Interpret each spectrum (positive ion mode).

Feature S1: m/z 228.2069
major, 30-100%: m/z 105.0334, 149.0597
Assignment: Ion formula probably C12H26N3O+. This scan alone may not settle the call. Some main peaks are unassigned, so the spectrum may be mixed. Retention time: 2.7 min.

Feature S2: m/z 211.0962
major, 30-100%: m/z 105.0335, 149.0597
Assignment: Likely 2-(2-Hydroxyethoxy)ethyl benzoate, O=C(OCCOCCO)c1ccccc1 (C11H14O4, [M+H]+). Likely class: Benzene and substituted derivatives. Estimated probability 0.75. Retention time: 2.8 min.
Chance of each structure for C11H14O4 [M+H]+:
75% 2-(2-Hydroxyethoxy)ethyl benzoate, O=C(OCCOCCO)c1ccccc1
25% none of these
Assigned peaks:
149.0597: C9H9O2+ loss of C2H6O2
105.0335: C7H5O+ benzoyl

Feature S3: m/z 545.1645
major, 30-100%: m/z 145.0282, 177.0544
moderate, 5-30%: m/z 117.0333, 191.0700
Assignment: Tentatively 3,5-Diferuloylquinic acid, COc1cc(C=CC(=O)OC2CC(O)(C(=O)O)CC(OC(=O)C=Cc3ccc(O)c(OC)c3)C2O)ccc1O or a related isomer (C27H28O12, [M+H]+). Likely class: Organooxygen compounds. Estimated probability 0.53. Retention time: 3.1 min.
Chance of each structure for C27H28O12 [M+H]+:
22% COc1ccc(C=CC(=O)OC2CC(O)(C(=O)O)CC(O)C2OC(=O)C=Cc2ccc(O)c(OC)c2)cc1O
6% 4,5-Diferuloylquinic acid, COc1cc(C=CC(=O)OC2CC(O)(C(=O)O)CC(O)C2OC(=O)C=Cc2ccc(O)c(OC)c2)ccc1O
3% 3,5-Diferuloylquinic acid, COc1cc(C=CC(=O)OC2CC(O)(C(=O)O)CC(OC(=O)C=Cc3ccc(O)c(OC)c3)C2O)ccc1O
69% none of these
Assigned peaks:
191.0700: C11H11O3+
177.0544: C10H9O3+
145.0282: C9H5O2+
117.0333: C8H5O+

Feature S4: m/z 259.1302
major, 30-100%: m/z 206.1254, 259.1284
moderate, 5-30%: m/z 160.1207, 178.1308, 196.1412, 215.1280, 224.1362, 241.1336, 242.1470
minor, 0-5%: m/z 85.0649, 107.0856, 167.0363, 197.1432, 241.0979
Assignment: Small ions: 107.0856 C8H11+, 85.0649 C5H9O+. No confident formula. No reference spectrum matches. Retention time: 2.8 min.

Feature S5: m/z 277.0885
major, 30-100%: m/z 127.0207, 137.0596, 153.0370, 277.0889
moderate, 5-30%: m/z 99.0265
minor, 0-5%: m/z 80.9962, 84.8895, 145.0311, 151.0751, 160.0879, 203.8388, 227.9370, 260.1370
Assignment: Candidate ion formulas, none certain: C15H17O3S+ (74% of fragment height). If C15H17O3S+: assigned ions: 153.0370 C8H9OS+, 151.0751 C9H11O2+, 145.0311 C6H9O2S+, 137.0596 C8H9O2+, 127.0207 C6H7OS+, 99.0265 C5H7S+, 80.9962 C4HO2+. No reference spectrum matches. Retention time: 3.3 min.

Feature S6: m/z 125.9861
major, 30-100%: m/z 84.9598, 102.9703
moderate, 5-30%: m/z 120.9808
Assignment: Probably not a sample metabolite as such: calcium adduct ion, CaC3H4NO2+. Estimated probability 0.65. Retention time: 3.2 min.

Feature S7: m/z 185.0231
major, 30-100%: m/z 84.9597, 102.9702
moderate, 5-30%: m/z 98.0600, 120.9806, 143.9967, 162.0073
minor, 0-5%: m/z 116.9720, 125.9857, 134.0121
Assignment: Probably not a sample metabolite as such: calcium adduct ion, CaC5H9N2O3+. Estimated probability 0.93. Retention time: 3.1 min.

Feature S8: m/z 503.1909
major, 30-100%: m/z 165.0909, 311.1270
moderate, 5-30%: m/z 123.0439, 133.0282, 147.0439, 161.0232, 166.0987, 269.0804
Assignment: Ion formula probably C26H31O10+. Estimated probability 0.51. Retention time: 3.3 min.
Assigned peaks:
311.1270: C19H19O4+
269.0804: C16H13O4+
165.0909: C10H13O2+
161.0232: C9H5O3+
147.0439: C9H7O2+
133.0282: C8H5O2+
123.0439: C7H7O2+

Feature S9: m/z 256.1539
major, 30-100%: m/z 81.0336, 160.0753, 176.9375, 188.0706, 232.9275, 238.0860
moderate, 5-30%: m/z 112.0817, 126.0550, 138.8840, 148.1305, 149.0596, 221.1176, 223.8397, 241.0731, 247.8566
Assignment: Ion formula probably C13H22NO4+. Retention time: 2.7 min.

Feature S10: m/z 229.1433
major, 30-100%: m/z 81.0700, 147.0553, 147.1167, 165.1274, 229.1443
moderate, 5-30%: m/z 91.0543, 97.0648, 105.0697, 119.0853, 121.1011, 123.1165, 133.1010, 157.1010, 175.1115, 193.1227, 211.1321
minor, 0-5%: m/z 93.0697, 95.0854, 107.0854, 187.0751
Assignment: Likely the lipid FA 12:2;O2 (C12H20O4, [M+H]+). Estimated probability 0.73. Retention time: 3.2 min.
Assigned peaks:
229.1443: precursor
211.1321: C12H19O3+ loss of H2O
193.1227: C12H17O2+ loss of 2 H2O
175.1115: C12H15O+ loss of 3 H2O
165.1274: C11H17O+ loss of CH2O2 + H2O
157.1010: C12H13+ loss of H8O4
147.1167: C11H15+ loss of CH6O4
133.1010: C10H13+ loss of C2H8O4
123.1165: C9H15+
121.1011: C9H13+
119.0853: C9H11+
107.0854: C8H11+
105.0697: C8H9+
97.0648: C6H9O+
95.0854: C7H11+
93.0697: C7H9+
91.0543: C7H7+
81.0700: C6H9+

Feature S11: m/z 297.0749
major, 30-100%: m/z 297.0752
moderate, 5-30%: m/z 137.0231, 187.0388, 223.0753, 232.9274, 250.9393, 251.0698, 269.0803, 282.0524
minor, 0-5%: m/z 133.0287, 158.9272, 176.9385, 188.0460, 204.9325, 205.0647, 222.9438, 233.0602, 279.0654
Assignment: Ion formula probably C17H13O5+. Estimated probability 0.51. Retention time: 3.0 min.
Assigned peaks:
297.0752: precursor
282.0524: C16H10O5+•
279.0654: C17H11O4+ loss of H2O
269.0803: C16H13O4+ loss of CO
251.0698: C16H11O3+ loss of CH2O2
233.0602: C16H9O2+ loss of CH2O2 + H2O
223.0753: C15H11O2+ loss of C2H2O3
205.0647: C15H9O+ loss of C2H4O4
187.0388: C11H7O3+
137.0231: C7H5O3+
133.0287: C8H5O2+

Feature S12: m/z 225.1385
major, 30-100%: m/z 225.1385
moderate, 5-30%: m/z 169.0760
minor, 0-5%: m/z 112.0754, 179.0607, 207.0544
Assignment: Ion C15H17N2+, likely [M+H]+ of C15H16N2; structure open. Estimated probability 0.76. Retention time: 2.6 min.
Assigned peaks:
225.1385: precursor
169.0760: C11H9N2+ loss of C4H8

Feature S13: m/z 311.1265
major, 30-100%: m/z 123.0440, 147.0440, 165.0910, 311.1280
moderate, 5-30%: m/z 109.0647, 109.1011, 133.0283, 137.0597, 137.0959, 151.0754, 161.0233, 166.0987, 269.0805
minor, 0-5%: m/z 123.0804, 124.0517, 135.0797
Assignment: Ion formula probably C19H19O4+. This ion alone may not settle the call. Estimated probability 0.79. Retention time: 3.2 min.
Assigned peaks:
311.1280: precursor
269.0805: C16H13O4+ loss of C3H6
166.0987: C10H14O2+•
165.0910: C10H13O2+
161.0233: C9H5O3+
151.0754: C9H11O2+
147.0440: C9H7O2+
137.0959: C9H13O+
137.0597: C8H9O2+
135.0797: C9H11O+
133.0283: C8H5O2+
123.0804: C8H11O+
123.0440: C7H7O2+
109.1011: C8H13+
109.0647: C7H9O+

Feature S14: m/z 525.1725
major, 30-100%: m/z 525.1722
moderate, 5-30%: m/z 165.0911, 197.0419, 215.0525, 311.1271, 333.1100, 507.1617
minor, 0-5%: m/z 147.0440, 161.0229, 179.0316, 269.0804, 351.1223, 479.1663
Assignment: Ion C26H30NaO10+, likely [M+Na]+ of C26H30O10; structure open. Estimated probability 0.88. Retention time: 3.3 min.
Assigned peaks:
525.1722: precursor
507.1617: C26H28NaO9+ loss of H2O
479.1663: C25H28NaO8+ loss of CH2O2
351.1223: C21H19O5+
333.1100: C19H18NaO4+
311.1271: C19H19O4+
269.0804: C16H13O4+
215.0525: C7H12NaO6+
197.0419: C7H10NaO5+
179.0316: C7H8NaO4+
165.0911: C10H13O2+
161.0229: C9H5O3+
147.0440: C9H7O2+

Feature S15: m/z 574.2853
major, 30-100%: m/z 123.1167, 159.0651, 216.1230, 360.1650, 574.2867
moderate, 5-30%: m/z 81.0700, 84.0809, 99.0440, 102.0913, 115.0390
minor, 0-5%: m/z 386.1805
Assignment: Ion formula probably C27H44NO12+. Estimated probability 0.78. Retention time: 2.9 min.
Assigned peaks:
574.2867: precursor
386.1805: C18H28NO8+
360.1650: C16H26NO8+
216.1230: C10H18NO4+
159.0651: C7H11O4+
123.1167: C9H15+
115.0390: C5H7O3+
102.0913: C5H12NO+
99.0440: C5H7O2+
84.0809: C5H10N+
81.0700: C6H9+

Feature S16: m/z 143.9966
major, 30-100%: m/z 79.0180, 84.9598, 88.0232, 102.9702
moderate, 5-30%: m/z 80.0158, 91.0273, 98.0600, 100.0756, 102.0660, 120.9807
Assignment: Probably not a sample metabolite as such: calcium adduct ion, CaC3H6NO3+. Estimated probability 0.58. Retention time: 3.4 min.

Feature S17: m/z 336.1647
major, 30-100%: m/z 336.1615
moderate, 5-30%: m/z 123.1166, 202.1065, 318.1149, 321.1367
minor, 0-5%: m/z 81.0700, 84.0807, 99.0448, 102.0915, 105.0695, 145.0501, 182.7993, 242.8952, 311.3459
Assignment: Small ions: 123.1166 C9H15+, 105.0695 C8H9+, 102.0915 C5H12NO+, 84.0807 C5H10N+, 81.0700 C6H9+. No confident formula. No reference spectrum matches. Retention time: 2.8 min.

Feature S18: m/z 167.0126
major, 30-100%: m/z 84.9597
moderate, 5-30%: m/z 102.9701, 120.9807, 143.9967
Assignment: Likely inorganic or metal-containing ion. Estimated probability 0.80. Retention time: 3.4 min.

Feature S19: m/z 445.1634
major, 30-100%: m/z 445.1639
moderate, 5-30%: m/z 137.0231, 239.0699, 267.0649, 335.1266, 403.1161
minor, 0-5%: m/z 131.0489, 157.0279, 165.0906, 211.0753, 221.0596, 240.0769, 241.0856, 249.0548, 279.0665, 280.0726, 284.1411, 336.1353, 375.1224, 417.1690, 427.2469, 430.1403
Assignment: Precursor loses CO to 417.1690, C3H6 to 403.1161. Candidate ion formulas, none certain: C27H25O6+ (94% of fragment height). If C27H25O6+: fragment formulas: 417.1690 C26H25O5+, 403.1161 C24H19O6+, 375.1224 C23H19O5+, 335.1266 C21H19O4+, 267.0649 C16H11O4+, 249.0548 C16H9O3+, 241.0856 C15H13O3+, 239.0699 C15H11O3+, 221.0596 C15H9O2+, 211.0753 C14H11O2+, 165.0906 C10H13O2+, 137.0231 C7H5O3+, 131.0489 C9H7O+. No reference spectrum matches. Retention time: 3.4 min.

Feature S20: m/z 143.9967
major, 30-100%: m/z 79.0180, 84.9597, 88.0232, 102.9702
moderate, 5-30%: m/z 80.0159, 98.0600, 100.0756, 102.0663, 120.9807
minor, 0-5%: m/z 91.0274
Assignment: Probably not a sample metabolite as such: calcium adduct ion, CaC3H6NO3+. Estimated probability 0.58. Retention time: 3.0 min.

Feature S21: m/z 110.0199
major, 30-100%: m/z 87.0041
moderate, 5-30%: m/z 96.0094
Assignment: Probably not a sample metabolite as such: magnesium adduct ion, MgC2H4N3O+. Estimated probability 0.92. Retention time: 3.3 min.

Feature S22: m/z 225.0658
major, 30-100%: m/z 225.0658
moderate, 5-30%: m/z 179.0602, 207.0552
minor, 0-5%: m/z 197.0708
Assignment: Likely phenazine-1-carboxylic acid, O=C(O)c1cccc2nc3ccccc3nc12 (C13H8N2O2, [M+H]+). Likely class: Diazanaphthalenes. Estimated probability 0.90. Retention time: 3.3 min.
Chance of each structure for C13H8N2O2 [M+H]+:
90% phenazine-1-carboxylic acid, O=C(O)c1cccc2nc3ccccc3nc12
10% none of these
Assigned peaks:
225.0658: precursor
207.0552: C13H7N2O+ loss of H2O
197.0708: C12H9N2O+ loss of CO
179.0602: C12H7N2+ loss of CH2O2

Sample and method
Organism: Homo sapiens
Mass spectrometer: Q Exactive
Study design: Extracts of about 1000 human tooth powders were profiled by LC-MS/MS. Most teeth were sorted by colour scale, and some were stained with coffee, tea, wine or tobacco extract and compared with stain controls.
Clinical group: no disease reported
Material: tooth powder
Method: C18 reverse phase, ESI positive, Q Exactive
Extract: methanol-water (1:1)
Title: phase2 1000 teeth
